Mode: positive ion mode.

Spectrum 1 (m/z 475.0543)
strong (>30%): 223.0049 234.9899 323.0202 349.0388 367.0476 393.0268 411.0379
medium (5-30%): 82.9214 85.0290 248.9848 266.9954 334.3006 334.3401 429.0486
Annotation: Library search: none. Formula: undetermined. Precursor loses CH2O2 to 429.0486, CH2O2 + H2O to 411.0379. Small ions: 85.0290 C4H5O2+. Retention 2.6 min.

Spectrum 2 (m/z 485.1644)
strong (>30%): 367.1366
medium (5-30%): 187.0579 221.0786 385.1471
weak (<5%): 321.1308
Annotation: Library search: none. Formula candidates: C20H30NaO12+ (100% of fragment height). Retention 2.0 min.

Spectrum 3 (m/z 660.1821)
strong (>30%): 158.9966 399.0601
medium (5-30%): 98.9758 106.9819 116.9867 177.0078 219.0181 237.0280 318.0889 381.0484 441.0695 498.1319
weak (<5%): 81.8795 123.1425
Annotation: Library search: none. Formula: undetermined. Precursor loses C6H10O5 to 498.1319. Retention 3.2 min.

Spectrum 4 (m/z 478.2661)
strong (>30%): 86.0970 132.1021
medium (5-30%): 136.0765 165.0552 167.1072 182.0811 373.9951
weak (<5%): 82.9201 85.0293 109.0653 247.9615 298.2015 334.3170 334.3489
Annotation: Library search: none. Formula candidates: C22H40NO10+ (70% of fragment height). Small ions: 136.0765 C8H10NO+, 86.0970 C5H12N+. Often a marker: 86.0970 (leucine or isoleucine immonium); isomers are possible. Retention 2.3 min.

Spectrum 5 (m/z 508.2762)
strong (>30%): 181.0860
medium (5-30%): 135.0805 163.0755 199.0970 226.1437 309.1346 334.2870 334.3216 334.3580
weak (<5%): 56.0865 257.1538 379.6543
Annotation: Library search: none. Formula: undetermined. Retention 2.1 min.

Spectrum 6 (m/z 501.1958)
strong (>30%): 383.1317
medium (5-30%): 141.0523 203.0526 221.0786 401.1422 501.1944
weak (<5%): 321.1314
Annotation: [M+Na]+ of C21H34O12; a weak lead is Kanokoside B, CC(C)CC(=O)OC1OC=C(COC2OC(CO)C(O)C(O)C2O)C2CC(O)C(O)(CO)C12 or something close to it. Likely class: Prenol lipids. Retention 2.1 min.
Assigned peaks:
  141.0523 C5H10NaO3+
  203.0526 C6H12NaO6+
  221.0786 C10H14NaO4+
  383.1317 C16H24NaO9+
  401.1422 C16H26NaO10+
  501.1944 C21H34NaO12+ precursor

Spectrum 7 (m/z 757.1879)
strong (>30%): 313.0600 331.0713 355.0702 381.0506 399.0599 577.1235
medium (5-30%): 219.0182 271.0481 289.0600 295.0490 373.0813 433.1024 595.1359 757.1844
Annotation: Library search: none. Formula: undetermined. Precursor loses C6H10O5 to 595.1359, C6H12O6 to 577.1235. Retention 2.0 min.

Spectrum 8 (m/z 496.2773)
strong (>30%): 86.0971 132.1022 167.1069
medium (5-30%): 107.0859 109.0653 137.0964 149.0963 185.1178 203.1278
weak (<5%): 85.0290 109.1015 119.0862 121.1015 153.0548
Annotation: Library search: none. Formula candidates: C22H42NO11+ (100% of fragment height). Small ions: 149.0963 C10H13O+, 137.0964 C9H13O+, 132.1022 C6H14NO2+, 109.0653 C7H9O+, 107.0859 C8H11+, 86.0971 C5H12N+. Often a marker: 86.0971 (leucine or isoleucine immonium); isomers are possible. Retention 2.3 min.

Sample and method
Source: Penstemon hirsutus
Acquired on: Orbitrap Fusion
Setting: botanical garden, adult live plants
Material: flower
Data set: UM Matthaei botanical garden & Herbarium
